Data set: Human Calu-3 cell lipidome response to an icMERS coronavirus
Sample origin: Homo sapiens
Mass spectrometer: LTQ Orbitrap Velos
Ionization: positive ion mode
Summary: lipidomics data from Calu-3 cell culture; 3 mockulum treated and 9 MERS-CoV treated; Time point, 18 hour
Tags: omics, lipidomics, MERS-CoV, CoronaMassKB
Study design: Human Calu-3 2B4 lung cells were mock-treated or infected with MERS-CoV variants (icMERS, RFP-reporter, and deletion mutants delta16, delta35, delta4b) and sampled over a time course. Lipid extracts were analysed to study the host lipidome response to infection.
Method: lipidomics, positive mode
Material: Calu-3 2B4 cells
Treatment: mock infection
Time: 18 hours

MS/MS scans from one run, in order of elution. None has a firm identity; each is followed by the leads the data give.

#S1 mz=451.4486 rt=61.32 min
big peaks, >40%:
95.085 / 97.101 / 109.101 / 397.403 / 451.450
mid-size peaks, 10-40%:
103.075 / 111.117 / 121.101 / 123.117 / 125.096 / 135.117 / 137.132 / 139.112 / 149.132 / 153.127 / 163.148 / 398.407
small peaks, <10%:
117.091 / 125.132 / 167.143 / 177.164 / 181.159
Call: Tentative composition C30H59O2+. This ion alone may not settle the call.

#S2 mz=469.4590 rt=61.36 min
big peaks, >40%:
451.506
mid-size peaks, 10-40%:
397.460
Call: Tentative composition C30H61O3+. This scan alone may not settle the call. Much of the strong signal is not assigned to this ion.

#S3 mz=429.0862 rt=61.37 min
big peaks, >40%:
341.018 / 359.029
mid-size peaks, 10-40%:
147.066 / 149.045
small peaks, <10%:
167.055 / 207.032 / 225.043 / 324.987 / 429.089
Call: Likely siloxane background ion.

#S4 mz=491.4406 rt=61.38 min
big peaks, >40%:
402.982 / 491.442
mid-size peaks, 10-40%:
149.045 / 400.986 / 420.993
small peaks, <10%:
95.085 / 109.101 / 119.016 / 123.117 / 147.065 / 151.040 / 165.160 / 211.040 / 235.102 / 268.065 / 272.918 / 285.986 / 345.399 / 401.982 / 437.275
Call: Tentative composition C30H60NaO3+. This ion alone may not settle the call. Much of the strong signal is not assigned to this ion.

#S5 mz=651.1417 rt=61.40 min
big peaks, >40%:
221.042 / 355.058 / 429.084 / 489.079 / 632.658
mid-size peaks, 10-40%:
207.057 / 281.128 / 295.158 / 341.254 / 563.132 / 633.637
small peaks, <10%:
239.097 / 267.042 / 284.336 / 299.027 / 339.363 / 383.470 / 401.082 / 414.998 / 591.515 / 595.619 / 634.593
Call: Likely siloxane background ion. This scan alone may not settle the call.

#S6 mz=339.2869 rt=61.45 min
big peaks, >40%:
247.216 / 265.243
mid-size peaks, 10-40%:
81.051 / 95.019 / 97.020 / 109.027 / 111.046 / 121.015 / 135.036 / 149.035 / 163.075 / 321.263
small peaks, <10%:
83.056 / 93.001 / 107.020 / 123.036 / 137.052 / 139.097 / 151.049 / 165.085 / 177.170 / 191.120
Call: Tentative composition C21H39O3+. This scan alone may not settle the call. Much of the strong signal is not assigned to this ion.

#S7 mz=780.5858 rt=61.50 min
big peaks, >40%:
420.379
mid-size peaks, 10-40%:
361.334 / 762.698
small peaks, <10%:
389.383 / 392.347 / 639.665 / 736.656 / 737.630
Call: Ion formula C45H83NO7P+; adduct and structure open. This scan alone may not settle the call.

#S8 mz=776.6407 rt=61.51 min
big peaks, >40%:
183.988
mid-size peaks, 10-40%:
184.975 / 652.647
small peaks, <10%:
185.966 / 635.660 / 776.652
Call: Tentative composition C44H89NO7P+. What was isolated is the M+2 isotope of that ion.

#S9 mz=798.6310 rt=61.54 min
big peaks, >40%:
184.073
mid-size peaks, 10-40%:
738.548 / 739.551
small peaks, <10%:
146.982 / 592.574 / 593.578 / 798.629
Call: Tentatively the lipid PC O-38:3 (C46H88NO7P, [M+H]+). This scan alone may not settle the call.

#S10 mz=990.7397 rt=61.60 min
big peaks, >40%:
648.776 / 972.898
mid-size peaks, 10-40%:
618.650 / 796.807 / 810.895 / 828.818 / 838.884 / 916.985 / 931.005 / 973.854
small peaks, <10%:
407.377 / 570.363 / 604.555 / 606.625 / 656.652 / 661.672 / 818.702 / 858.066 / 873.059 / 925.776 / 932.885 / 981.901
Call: Tentative composition C54H104NO14+. This ion alone may not settle the call.

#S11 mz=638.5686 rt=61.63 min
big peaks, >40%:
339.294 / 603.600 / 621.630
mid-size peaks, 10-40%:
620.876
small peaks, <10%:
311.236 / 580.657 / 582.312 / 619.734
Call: Tentative composition C39H76NO5+. Much of the strong signal is not assigned to this ion.

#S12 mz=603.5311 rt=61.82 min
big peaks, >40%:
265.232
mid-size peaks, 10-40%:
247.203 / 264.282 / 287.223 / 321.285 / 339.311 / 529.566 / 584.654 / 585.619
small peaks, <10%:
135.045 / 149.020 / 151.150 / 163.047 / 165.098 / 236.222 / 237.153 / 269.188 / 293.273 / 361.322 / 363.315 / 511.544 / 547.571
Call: Tentative composition C39H71O4+. Much of the strong signal is not assigned to this ion.

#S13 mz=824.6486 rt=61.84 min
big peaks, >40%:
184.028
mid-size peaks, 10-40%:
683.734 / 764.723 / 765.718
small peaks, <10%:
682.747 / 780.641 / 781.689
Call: Tentative composition C48H91NO7P+. This scan alone may not settle the call.

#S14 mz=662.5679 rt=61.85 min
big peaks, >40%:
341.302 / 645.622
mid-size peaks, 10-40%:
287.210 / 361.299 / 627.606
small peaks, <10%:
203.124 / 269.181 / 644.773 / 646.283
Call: Tentative composition C41H76NO5+.

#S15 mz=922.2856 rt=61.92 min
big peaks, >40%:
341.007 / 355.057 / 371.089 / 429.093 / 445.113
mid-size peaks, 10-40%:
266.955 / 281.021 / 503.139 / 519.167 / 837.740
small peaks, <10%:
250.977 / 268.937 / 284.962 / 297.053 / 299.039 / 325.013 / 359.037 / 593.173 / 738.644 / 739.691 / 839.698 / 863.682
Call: Likely siloxane background ion. This scan alone may not settle the call.
